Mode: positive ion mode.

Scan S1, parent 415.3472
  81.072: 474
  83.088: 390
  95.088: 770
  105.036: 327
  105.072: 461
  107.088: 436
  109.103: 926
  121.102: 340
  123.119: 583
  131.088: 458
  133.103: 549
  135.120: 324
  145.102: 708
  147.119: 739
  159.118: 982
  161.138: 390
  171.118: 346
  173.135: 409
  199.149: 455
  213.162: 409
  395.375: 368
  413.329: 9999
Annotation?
By mass alone: 123.119 C9H15+, 109.103 C8H13+, 95.088 C7H11+. Ranked ion formulas (unconfirmed): C24H47O5+ 0.21. It comes off at 485 s.

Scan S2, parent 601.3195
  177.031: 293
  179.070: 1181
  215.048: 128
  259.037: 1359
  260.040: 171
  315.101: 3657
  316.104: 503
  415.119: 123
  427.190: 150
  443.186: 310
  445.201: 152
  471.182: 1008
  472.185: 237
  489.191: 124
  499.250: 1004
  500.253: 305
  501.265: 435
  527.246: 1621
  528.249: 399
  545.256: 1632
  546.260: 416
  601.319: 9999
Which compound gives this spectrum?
Ion C28H51NaO10P+, likely [M+Na]+ of C28H51O10P; structure open. A better scan would help confirm this. It comes off at 493 s.
Peak formulas, by exact mass: m/z 601.319 C28H51NaO10P+ precursor | m/z 545.256 C24H43NaO10P+ loss of C4H8 | m/z 527.246 C24H41NaO9P+ loss of C4H10O | m/z 471.182 C20H33NaO9P+ | m/z 427.190 C19H33NaO7P+

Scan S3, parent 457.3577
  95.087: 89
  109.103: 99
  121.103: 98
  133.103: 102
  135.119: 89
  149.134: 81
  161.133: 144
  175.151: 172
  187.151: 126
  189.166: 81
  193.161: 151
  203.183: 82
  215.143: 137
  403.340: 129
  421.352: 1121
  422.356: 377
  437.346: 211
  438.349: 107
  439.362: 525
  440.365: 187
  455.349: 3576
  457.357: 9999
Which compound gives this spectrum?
Ion formula probably C30H47O3+. The selected precursor is its M+2 isotope peak. It comes off at 482 s.

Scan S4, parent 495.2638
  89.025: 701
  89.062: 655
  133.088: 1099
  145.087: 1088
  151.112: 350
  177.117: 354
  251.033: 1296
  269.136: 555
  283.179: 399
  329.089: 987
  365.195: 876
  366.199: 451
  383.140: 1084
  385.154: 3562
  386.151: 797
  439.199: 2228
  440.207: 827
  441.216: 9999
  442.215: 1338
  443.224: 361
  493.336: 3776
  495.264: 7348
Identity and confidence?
Ion formula probably C30H40O4P+. A better scan would help confirm this. It comes off at 485 s.
Chance of each structure for C30H39O4P [M+H]+: 0.25 tris(4-tert-butylphenyl) phosphate, CC(C)(C)c1ccc(OP(=O)(Oc2ccc(C(C)(C)C)cc2)Oc2ccc(C(C)(C)C)cc2)cc1 | 0.09 tris[4-(2-methylpropyl)phenyl] phosphate, CC(C)Cc1ccc(OP(=O)(Oc2ccc(CC(C)C)cc2)Oc2ccc(CC(C)C)cc2)cc1 | 0.04 Tris(tert-butylphenyl) phosphate, CC(C)(C)c1ccccc1OP(=O)(Oc1ccccc1C(C)(C)C)Oc1ccccc1C(C)(C)C | 0.62 other
Peak formulas, by exact mass: m/z 495.264 C30H40O4P+ precursor | m/z 441.216 C26H34O4P+ loss of C4H6 | m/z 385.154 C22H26O4P+ | m/z 383.140 C22H24O4P+ | m/z 365.195 C27H25O+ | m/z 269.136 C21H17+

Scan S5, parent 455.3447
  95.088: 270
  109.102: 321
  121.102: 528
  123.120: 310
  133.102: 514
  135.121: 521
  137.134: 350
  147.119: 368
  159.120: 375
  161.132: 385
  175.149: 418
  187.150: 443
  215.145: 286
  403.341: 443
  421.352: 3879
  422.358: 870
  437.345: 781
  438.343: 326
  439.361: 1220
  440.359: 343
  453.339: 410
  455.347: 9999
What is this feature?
By mass alone: 137.134 C10H17+. It comes off at 486 s.

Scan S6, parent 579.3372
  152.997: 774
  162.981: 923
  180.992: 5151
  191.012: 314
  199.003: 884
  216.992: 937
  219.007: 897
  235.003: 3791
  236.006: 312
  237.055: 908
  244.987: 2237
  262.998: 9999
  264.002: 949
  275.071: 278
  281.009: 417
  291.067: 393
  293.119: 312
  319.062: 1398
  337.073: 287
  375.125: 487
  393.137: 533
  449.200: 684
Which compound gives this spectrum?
Ion formula probably C28H52O10P+. A better scan would help confirm this. It comes off at 495 s.

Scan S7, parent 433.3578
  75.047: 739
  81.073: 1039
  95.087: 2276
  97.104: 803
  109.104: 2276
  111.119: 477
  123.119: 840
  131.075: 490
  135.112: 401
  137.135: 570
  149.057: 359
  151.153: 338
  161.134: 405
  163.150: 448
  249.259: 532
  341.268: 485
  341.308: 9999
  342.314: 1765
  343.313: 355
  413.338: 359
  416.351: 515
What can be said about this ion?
Ion C24H49O6+, likely [M+H]+ of C24H48O6; structure open. A better scan would help confirm this. It comes off at 491 s.
Chance of each structure for C24H48O6 [M+H]+: 0.40 3-(2,3-Dihydroxypropoxy)-2-hydroxypropyl stearate, CCCCCCCCCCCCCCCCCC(=O)OCC(O)COCC(O)CO | 0.07 [2-(2,3-dihydroxypropoxy)-3-hydroxypropyl] octadecanoate, CCCCCCCCCCCCCCCCCC(=O)OCC(CO)OCC(O)CO | 0.03 CC(C)CCCCCCCCCCCCCCC(=O)OCC(O)COCC(O)CO | 0.50 other
Peak formulas, by exact mass: m/z 341.308 C21H41O3+ loss of C3H8O3 | m/z 163.150 C12H19+ | m/z 161.134 C12H17+ | m/z 111.119 C8H15+ | m/z 95.087 C7H11+

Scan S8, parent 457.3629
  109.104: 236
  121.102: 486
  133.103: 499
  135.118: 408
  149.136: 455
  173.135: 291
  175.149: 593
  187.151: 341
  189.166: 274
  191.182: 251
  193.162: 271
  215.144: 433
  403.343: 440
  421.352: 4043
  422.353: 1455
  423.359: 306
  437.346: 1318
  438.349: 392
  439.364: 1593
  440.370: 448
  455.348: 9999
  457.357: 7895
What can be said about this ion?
Ion formula probably C30H47O3+. The selected precursor is its M+2 isotope peak. It comes off at 484 s.

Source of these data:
Sample origin: Homo sapiens
Instrument: maXis
Preparation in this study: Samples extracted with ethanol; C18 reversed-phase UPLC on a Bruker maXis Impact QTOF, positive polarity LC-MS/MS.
Method: C18 RP-UPLC maXis Impact positive mode
Material: feces
Clinical group: healthy late preterm infant
Keywords: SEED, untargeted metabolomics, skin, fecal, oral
